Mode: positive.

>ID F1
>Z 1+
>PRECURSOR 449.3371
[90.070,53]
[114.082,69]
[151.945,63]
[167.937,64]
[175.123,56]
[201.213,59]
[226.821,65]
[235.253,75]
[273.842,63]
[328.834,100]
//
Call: Ion formula probably C26H45N2O4+. This scan alone may not settle the call. tR 16.8 min.

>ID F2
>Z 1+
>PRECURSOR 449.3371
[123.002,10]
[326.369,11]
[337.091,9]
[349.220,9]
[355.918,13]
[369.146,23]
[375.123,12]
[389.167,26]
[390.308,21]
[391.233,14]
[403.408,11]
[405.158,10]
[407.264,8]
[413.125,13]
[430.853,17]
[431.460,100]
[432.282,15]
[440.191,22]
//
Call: Ion formula probably C26H45N2O4+. This scan alone may not settle the call. Much of the strong signal is not assigned to this ion. tR 16.8 min.

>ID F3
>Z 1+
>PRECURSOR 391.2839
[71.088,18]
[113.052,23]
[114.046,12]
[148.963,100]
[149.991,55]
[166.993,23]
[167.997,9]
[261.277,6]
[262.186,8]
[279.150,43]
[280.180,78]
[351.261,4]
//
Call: Ion formula probably C24H39O4+. This scan alone may not settle the call. Much of the strong signal is not assigned to this ion. tR 16.8 min.

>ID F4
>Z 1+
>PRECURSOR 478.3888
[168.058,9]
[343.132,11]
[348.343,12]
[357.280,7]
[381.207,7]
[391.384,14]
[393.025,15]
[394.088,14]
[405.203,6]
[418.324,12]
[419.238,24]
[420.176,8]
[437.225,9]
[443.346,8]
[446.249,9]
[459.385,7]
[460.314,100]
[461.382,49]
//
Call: Ion formula probably C29H52NO4+. Much of the strong signal is not assigned to this ion. tR 16.8 min.

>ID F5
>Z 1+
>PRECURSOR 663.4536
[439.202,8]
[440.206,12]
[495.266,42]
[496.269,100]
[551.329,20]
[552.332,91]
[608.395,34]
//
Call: [M+H]+ of C42H63O4P, probably Tris(2,4-di-tert-butylphenyl)phosphate, CC(C)(C)c1ccc(OP(=O)(Oc2ccc(C(C)(C)C)cc2C(C)(C)C)Oc2ccc(C(C)(C)C)cc2C(C)(C)C)c(C(C)(C)C)c1. Likely class: Organic phosphoric acids and derivatives. (p = 0.82). tR 17.3 min.
Structure candidates for C42H63O4P [M+H]+, most likely first: 82% Tris(2,4-di-tert-butylphenyl)phosphate, CC(C)(C)c1ccc(OP(=O)(Oc2ccc(C(C)(C)C)cc2C(C)(C)C)Oc2ccc(C(C)(C)C)cc2C(C)(C)C)c(C(C)(C)C)c1; 18% other

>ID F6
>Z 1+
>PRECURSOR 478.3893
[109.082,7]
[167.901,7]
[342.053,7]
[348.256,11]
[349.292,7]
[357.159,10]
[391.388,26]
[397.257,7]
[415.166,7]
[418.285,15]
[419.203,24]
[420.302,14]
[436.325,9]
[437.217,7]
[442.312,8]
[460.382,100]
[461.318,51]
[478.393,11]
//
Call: Ion formula probably C29H52NO4+. Much of the strong signal is not assigned to this ion. tR 17.6 min.

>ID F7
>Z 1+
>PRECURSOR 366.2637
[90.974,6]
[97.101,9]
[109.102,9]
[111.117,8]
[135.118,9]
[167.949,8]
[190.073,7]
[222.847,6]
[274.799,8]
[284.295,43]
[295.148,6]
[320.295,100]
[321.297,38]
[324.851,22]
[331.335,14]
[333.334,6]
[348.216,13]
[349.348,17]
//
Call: Small ions: 135.118 C10H15+, 111.117 C8H15+, 109.102 C8H13+, 97.101 C7H13+. tR 17.9 min.

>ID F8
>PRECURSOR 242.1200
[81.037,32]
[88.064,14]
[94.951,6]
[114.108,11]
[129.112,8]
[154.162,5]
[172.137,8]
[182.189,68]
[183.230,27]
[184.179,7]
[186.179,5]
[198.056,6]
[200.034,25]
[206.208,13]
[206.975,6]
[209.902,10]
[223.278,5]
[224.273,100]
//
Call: Ion formula probably C12H20NO2S+. This scan alone may not settle the call. Much of the strong signal is not assigned to this ion. tR 17.9 min.

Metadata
Mass spectrometer: LTQ Velos ETD
Method: LC-MS/MS lipidomics positive mode
Run type: blank
Title: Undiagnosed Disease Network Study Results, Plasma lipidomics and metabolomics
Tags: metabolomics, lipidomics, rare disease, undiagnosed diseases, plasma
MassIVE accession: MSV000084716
